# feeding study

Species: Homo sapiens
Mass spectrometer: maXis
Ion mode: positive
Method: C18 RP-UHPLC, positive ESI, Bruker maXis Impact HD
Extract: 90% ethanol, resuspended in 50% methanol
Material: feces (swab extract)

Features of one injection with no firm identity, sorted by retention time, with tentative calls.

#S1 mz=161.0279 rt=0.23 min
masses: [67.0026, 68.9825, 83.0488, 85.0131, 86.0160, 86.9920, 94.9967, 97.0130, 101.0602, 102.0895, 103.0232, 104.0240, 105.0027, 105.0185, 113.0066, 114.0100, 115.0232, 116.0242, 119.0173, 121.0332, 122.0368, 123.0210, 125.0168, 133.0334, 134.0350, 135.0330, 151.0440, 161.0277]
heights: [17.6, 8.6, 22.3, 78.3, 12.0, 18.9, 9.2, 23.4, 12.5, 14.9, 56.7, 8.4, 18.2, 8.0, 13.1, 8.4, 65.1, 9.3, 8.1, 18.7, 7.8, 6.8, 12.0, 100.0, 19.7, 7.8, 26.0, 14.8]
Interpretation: Neutral losses: CO to 133.0334, CH2O2 to 115.0232.

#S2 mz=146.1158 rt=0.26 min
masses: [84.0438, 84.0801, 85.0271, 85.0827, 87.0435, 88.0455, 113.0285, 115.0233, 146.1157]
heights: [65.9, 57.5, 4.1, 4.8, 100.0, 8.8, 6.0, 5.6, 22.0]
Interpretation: [M]+ of C7H16NO2; best candidate, uncertain: Acetylcholine, CC(=O)OCC[N+](C)(C)C.
Assigned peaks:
  87.0435 C4H7O2+ (loss of C3H9N)
  84.0801 C5H10N+ (loss of C2H6O2)
  84.0438 C4H6NO+ (loss of C3H10O)
Structure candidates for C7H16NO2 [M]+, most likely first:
  53% Acetylcholine, CC(=O)OCC[N+](C)(C)C
  9% Deoxycarnitine, C[N+](C)(C)CCCC(=O)O
  38% something else

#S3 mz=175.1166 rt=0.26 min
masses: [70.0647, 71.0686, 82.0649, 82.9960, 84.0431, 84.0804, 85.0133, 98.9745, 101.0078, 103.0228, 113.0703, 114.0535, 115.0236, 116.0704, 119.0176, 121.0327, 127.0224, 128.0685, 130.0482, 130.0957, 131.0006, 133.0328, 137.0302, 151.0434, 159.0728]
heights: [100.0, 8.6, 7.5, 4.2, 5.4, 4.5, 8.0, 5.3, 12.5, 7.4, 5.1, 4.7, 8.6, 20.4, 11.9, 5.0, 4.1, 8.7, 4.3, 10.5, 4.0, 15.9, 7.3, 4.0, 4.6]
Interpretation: Neutral losses: CH3NO to 130.0957. Low-mass fragments fit 70.0647 C4H8N+. Possible markers: 70.0647 (proline immonium).

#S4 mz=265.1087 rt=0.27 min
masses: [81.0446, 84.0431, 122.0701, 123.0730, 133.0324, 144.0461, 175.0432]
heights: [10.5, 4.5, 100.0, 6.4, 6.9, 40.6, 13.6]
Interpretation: Best ion formula, uncertain: C12H17N4OS+.
Assigned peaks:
  122.0701 C6H8N3+ (loss of C6H9NOS)
  81.0446 C4H5N2+ (loss of C8H12N2OS)

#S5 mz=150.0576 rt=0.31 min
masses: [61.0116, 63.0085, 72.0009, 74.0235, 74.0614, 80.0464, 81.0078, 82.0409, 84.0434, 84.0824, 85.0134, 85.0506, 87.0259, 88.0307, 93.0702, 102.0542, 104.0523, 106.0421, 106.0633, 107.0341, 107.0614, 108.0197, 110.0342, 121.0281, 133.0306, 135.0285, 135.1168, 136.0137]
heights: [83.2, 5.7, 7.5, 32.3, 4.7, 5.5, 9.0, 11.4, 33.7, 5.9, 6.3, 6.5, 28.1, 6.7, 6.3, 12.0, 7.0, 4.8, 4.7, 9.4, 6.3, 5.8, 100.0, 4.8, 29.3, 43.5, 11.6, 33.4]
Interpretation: Ion formula C5H12NO2S+; adduct and structure open. This scan alone may not settle the call.
Assigned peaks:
  133.0306 C5H9O2S+ (loss of NH3)
  104.0523 C4H10NS+ (loss of CH2O2)
  102.0542 C4H8NO2+ (loss of CH4S)
  87.0259 C4H7S+ (loss of CH5NO2)
  84.0434 C4H6NO+ (loss of CH6OS)
  74.0614 C3H8NO+ (loss of C2H4OS)
  74.0235 C2H4NO2+ (loss of C3H8S)
  61.0116 C2H5S+ (loss of C3H7NO2)

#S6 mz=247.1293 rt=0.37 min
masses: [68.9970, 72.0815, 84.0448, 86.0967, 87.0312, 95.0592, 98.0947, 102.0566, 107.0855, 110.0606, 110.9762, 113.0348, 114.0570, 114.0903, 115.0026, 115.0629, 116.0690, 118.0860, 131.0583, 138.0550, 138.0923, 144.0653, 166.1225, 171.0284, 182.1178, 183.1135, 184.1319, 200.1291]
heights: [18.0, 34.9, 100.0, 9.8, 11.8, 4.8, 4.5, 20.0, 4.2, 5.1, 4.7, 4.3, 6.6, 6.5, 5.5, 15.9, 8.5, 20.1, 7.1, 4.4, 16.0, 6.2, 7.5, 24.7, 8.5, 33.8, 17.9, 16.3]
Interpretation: C10H19N2O5+; most likely C10H18N2O5 as [M+H]+. No structure assigned. Class: Carboxylic acids and derivatives.
Assigned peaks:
  183.1135 C9H15N2O2+ (loss of CH2O2 + H2O)
  144.0653 C6H10NO3+ (loss of C4H9NO2)
  138.0923 C8H12NO+ (loss of C2H7NO4)
  138.0550 C7H8NO2+ (loss of C3H11NO3)
  118.0860 C5H12NO2+ (loss of C5H7NO3)
  115.0026 C4H3O4+ (loss of C6H16N2O)
  114.0903 C6H12NO+ (loss of C4H7NO4)
  113.0348 C4H5N2O2+ (loss of C6H14O3)
  110.0606 C6H8NO+ (loss of C4H11NO4)
  107.0855 C8H11+ (loss of C2H8N2O5)
  95.0592 C5H7N2+ (loss of C5H12O5)
  86.0967 C5H12N+ (loss of C5H7NO5)
  84.0448 C4H6NO+ (loss of C6H13NO4)
  72.0815 C4H10N+ (loss of C6H9NO5)
  68.9970 C3HO2+ (loss of C7H18N2O3)
Structure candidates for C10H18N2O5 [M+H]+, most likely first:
  23% gamma-glutamylvaline, CC(C)C(NC(=O)CCC(N)C(=O)O)C(=O)O
  8% 2-amino-5-[[(1S)-1-carboxybutyl]amino]-5-oxopentanoic acid, CCCC(NC(=O)CCC(N)C(=O)O)C(=O)O
  6% H-glu-val-oh, CC(C)C(NC(=O)C(N)CCC(=O)O)C(=O)O
  4% 4-amino-5-[[(1S)-1-carboxybutyl]amino]-5-oxopentanoic acid, CCCC(NC(=O)C(N)CCC(=O)O)C(=O)O
  59% something else

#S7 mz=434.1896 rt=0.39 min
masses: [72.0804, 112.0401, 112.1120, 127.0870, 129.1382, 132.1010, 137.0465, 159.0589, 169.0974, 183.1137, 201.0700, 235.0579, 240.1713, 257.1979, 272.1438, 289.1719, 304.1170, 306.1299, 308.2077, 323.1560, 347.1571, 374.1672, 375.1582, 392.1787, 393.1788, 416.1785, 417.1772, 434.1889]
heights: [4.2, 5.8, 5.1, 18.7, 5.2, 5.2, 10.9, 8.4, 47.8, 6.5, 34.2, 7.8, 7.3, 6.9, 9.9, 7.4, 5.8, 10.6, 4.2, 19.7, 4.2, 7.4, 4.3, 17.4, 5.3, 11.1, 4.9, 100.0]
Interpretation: C17H32N5O4S2+; most likely C17H31N5O4S2 as [M+H]+. No structure assigned. Class: Carboxylic acids and derivatives.
Assigned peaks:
  434.1889 C17H32N5O4S2+ (precursor)
  416.1785 C17H30N5O3S2+ (loss of H2O)
  392.1787 C15H30N5O3S2+ (loss of C2H2O)
  374.1672 C15H28N5O2S2+ (loss of C2H4O2)
  347.1571 C14H27N4O2S2+ (loss of C3H5NO2)
  308.2077 C15H26N5O2+ (loss of C2H6O2S2)
  304.1170 C12H22N3O2S2+ (loss of C5H10N2O2)
  289.1719 C12H25N4O2S+ (loss of C5H7NO2S)
  272.1438 C12H22N3O2S+ (loss of C5H10N2O2S)
  257.1979 C12H25N4O2+ (loss of C5H7NO2S2)
  240.1713 C12H22N3O2+ (loss of C5H10N2O2S2)
  183.1137 C9H15N2O2+
  169.0974 C8H13N2O2+
  159.0589 C6H11N2OS+
  132.1010 C6H14NO2+
  129.1382 C7H17N2+
  127.0870 C6H11N2O+
  112.1120 C7H14N+
  112.0401 C5H6NO2+
  72.0804 C4H10N+

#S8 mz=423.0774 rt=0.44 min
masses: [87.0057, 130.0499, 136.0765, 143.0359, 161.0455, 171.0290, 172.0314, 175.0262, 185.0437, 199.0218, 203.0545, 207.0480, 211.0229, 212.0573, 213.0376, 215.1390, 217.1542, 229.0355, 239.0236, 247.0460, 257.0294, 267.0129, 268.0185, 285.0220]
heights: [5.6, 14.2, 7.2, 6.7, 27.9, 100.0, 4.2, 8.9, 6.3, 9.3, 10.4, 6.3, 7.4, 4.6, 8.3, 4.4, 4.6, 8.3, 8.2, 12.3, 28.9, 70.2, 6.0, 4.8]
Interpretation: C15H19O14+; most likely C15H18O14 as [M+H]+. No structure assigned.
Assigned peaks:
  285.0220 C11H9O9+ (loss of C4H10O5)
  257.0294 C10H9O8+ (loss of C5H10O6)
  247.0460 C9H11O8+ (loss of C6H8O6)
  229.0355 C9H9O7+ (loss of C6H10O7)
  213.0376 C9H9O6+
  211.0229 C9H7O6+
  207.0480 C7H11O7+
  203.0545 C8H11O6+
  199.0218 C8H7O6+
  185.0437 C8H9O5+
  171.0290 C7H7O5+
  161.0455 C6H9O5+

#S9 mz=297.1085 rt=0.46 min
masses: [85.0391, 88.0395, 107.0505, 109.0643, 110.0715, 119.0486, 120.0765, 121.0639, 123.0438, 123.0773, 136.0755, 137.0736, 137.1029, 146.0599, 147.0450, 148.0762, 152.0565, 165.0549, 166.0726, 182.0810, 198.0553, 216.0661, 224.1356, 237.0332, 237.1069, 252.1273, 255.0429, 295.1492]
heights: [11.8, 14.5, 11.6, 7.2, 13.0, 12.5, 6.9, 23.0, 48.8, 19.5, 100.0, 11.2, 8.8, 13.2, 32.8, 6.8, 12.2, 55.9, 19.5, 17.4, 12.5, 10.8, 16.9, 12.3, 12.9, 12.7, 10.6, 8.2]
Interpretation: [M+H]+ of C13H16N2O6; a weak lead is Aspartyltyrosine, NC(CC(=O)O)C(=O)NC(Cc1ccc(O)cc1)C(=O)O or something close to it.
Assigned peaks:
  216.0661 C12H10NO3+ (loss of CH7NO3)
  198.0553 C12H8NO2+ (loss of CH9NO4)
  182.0810 C9H12NO3+ (loss of C4H5NO3)
  166.0726 C5H12NO5+ (loss of C8H5NO)
  165.0549 C9H9O3+ (loss of C4H8N2O3)
  152.0565 C4H10NO5+ (loss of C9H7NO)
  148.0762 C9H10NO+ (loss of C4H7NO5)
  147.0450 C9H7O2+ (loss of C4H10N2O4)
  146.0599 C9H8NO+ (loss of C4H9NO5)
  136.0755 C8H10NO+ (loss of C5H7NO5)
  123.0438 C7H7O2+ (loss of C6H10N2O4)
  121.0639 C8H9O+ (loss of C5H8N2O5)
  119.0486 C8H7O+ (loss of C5H10N2O5)
  109.0643 C7H9O+ (loss of C6H8N2O5)
  107.0505 C7H7O+ (loss of C6H10N2O5)
  88.0395 C3H6NO2+
  85.0391 C3H5N2O+
Structure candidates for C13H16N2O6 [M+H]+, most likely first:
  39% Aspartyltyrosine, NC(CC(=O)O)C(=O)NC(Cc1ccc(O)cc1)C(=O)O
  30% NC(CC(=O)NC(Cc1ccc(O)cc1)C(=O)O)C(=O)O
  31% something else

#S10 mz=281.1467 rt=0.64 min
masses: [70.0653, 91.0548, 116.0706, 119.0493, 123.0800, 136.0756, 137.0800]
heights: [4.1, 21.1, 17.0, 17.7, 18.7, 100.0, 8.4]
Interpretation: Best ion formula, uncertain: C14H21N2O4+.
Assigned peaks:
  136.0756 C8H10NO+ (loss of C6H11NO3)
  119.0493 C8H7O+ (loss of C6H14N2O3)
  116.0706 C5H10NO2+ (loss of C9H11NO2)
  91.0548 C7H7+ (loss of C7H14N2O4)
  70.0653 C4H8N+

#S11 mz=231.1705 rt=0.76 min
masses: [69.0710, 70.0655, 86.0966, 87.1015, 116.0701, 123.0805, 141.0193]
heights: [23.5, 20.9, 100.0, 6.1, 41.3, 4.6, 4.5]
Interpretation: [M+H]+ of C11H22N2O3; a weak lead is H-Ile-Val-OH, CCC(C)C(N)C(=O)NC(C(=O)O)C(C)C or something close to it. Class: Carboxylic acids and derivatives.
Assigned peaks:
  116.0701 C5H10NO2+ (loss of C6H13NO)
  86.0966 C5H12N+ (loss of C6H11NO3)
  70.0655 C4H8N+ (loss of C7H15NO3)
  69.0710 C5H9+ (loss of C6H14N2O3)
Structure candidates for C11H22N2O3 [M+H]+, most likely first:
  11% H-Ile-Val-OH, CCC(C)C(N)C(=O)NC(C(=O)O)C(C)C
  9% Leucylvaline, CC(C)CC(N)C(=O)NC(C(=O)O)C(C)C
  80% something else

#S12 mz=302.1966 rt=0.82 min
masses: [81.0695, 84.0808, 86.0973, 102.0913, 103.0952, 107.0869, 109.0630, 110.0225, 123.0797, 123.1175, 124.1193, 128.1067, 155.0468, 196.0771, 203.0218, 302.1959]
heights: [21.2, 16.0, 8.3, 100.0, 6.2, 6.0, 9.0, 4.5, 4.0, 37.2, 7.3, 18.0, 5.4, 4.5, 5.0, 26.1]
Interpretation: [M+H]+ of C15H27NO5; best candidate, uncertain: CC1(C)CC(OC(=O)CCC(=O)O)CC(C)(C)N1CCO.
Assigned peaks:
  302.1959 C15H28NO5+ (precursor)
  128.1067 C7H14NO+ (loss of C8H14O4)
  123.1175 C9H15+ (loss of C6H13NO5)
  110.0225 C5H4NO2+ (loss of C10H24O3)
  107.0869 C8H11+ (loss of C7H17NO5)
  102.0913 C5H12NO+
  86.0973 C5H12N+
  84.0808 C5H10N+
  81.0695 C6H9+
Structure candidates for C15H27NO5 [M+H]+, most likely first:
  62% CC1(C)CC(OC(=O)CCC(=O)O)CC(C)(C)N1CCO
  5% CC1(C)CC(O)CC(C)(C)N1CCOC(=O)CCC(=O)O
  4% CCON1C(C)(C)CC(OC(=O)CCC(=O)O)CC1(C)C
  3% CC(O)N1C(C)(C)CC(OC(=O)CCC(=O)O)CC1(C)C
  26% something else

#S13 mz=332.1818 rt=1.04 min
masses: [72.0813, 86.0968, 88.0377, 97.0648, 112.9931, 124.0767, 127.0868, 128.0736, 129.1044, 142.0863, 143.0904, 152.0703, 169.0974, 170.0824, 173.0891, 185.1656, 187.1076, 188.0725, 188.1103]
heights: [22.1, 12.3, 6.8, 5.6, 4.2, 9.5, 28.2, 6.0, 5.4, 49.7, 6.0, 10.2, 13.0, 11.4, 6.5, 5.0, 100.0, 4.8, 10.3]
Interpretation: [M+H]+ of C14H25N3O6; a weak lead is Asp-Val-Val, CC(C)C(NC(=O)C(NC(=O)C(N)CC(=O)O)C(C)C)C(=O)O or something close to it.
Assigned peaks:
  187.1076 C8H15N2O3+ (loss of C6H11NO3)
  185.1656 C10H21N2O+ (loss of C4H5NO5)
  170.0824 C8H12NO3+ (loss of C6H14N2O3)
  169.0974 C8H13N2O2+ (loss of C6H13NO4)
  152.0703 C8H10NO2+ (loss of C6H16N2O4)
  142.0863 C7H12NO2+ (loss of C7H14N2O4)
  127.0868 C6H11N2O+
  124.0767 C7H10NO+
  97.0648 C6H9O+
  86.0968 C5H12N+
  72.0813 C4H10N+
Structure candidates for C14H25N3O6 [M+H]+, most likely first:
  59% Asp-Val-Val, CC(C)C(NC(=O)C(NC(=O)C(N)CC(=O)O)C(C)C)C(=O)O
  3% Val-Asp-Val, CC(C)C(N)C(=O)NC(CC(=O)O)C(=O)NC(C(=O)O)C(C)C
  38% something else

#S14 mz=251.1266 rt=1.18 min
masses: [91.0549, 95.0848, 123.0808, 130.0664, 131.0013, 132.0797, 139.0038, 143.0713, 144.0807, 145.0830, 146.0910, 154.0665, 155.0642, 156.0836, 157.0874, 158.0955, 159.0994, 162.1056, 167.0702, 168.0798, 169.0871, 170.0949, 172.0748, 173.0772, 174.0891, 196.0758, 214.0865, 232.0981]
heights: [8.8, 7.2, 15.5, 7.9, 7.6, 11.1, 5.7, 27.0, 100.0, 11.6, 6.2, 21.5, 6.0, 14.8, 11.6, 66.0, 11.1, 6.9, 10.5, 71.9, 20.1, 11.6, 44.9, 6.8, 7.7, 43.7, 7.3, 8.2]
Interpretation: Low-mass fragments fit 146.0910 C5H12N3O2+, 144.0807 C10H10N+, 91.0549 C7H7+.

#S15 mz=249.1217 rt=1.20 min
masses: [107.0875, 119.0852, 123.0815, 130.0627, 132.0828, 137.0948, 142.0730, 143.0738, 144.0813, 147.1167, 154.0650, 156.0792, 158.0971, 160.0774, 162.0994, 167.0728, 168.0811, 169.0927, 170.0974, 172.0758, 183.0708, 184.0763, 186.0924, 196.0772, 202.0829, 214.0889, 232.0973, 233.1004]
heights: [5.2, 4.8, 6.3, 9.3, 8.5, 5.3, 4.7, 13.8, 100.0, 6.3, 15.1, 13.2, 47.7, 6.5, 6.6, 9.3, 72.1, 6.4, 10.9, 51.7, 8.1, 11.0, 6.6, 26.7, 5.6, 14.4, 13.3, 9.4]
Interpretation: C13H17N2O3+; most likely C13H16N2O3 as [M+H]+. No structure assigned.
Assigned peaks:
  232.0973 C13H14NO3+ (loss of NH3)
  196.0772 C13H10NO+ (loss of 2 H2O + NH3)
  186.0924 C12H12NO+ (loss of CH5NO2)
  184.0763 C12H10NO+ (loss of CH7NO2)
  172.0758 C11H10NO+ (loss of C2H7NO2)
  170.0974 C12H12N+ (loss of CH5NO3)
  168.0811 C12H10N+ (loss of CH7NO3)
  158.0971 C11H12N+ (loss of C2H5NO3)
  156.0792 C11H10N+ (loss of C2H7NO3)
  154.0650 C11H8N+ (loss of C2H9NO3)
  147.1167 C11H15+ (loss of C2H2N2O3)
  144.0813 C10H10N+ (loss of C3H7NO3)
  137.0948 C9H13O+ (loss of C4H4N2O2)
  119.0852 C9H11+ (loss of C4H6N2O3)
Structure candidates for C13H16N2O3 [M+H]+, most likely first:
  26% 2-amino-3-[2-(2-hydroxyethyl)-1H-indol-3-yl]propanoic acid, NC(Cc1c(CCO)[nH]c2ccccc12)C(=O)O
  6% NC(CC12COCC1Nc1ccccc12)C(=O)O
  4% NC(CC12CCOC1Nc1ccccc12)C(=O)O
  4% NC(CC12OCCC1Nc1ccccc12)C(=O)O
  60% something else
